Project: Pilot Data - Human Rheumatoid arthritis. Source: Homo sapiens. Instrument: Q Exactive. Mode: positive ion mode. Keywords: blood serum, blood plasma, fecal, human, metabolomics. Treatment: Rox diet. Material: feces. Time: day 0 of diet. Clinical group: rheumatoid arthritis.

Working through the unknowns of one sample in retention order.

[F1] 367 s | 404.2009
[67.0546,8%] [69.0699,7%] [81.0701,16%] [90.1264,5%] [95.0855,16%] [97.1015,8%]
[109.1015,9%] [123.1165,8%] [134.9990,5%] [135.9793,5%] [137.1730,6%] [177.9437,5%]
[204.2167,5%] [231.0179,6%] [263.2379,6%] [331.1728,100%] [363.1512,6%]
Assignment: Low-mass fragments fit 123.1165 C9H15+, 109.1015 C8H13+, 97.1015 C7H13+, 95.0855 C7H11+, 81.0701 C6H9+, 69.0699 C5H9+, 67.0546 C5H7+. No confident formula. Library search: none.

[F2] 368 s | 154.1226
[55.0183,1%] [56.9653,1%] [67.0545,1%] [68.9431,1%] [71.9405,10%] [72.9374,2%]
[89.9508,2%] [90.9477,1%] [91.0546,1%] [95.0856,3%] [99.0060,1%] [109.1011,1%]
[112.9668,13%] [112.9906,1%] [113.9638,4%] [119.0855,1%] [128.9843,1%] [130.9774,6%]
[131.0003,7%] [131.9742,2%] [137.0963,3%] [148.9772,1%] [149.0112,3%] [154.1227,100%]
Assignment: The ion is C9H16NO+.

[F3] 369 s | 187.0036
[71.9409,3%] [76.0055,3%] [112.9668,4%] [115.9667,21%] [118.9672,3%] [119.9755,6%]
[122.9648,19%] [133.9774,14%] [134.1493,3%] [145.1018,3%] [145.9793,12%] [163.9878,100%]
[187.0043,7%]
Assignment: Reads as inorganic or metal-containing ion. Confidence 0.65.

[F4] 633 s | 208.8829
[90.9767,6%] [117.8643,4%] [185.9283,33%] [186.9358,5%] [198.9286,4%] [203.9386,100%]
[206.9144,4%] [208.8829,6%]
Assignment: Reads as inorganic or metal-containing ion. Confidence 0.80.
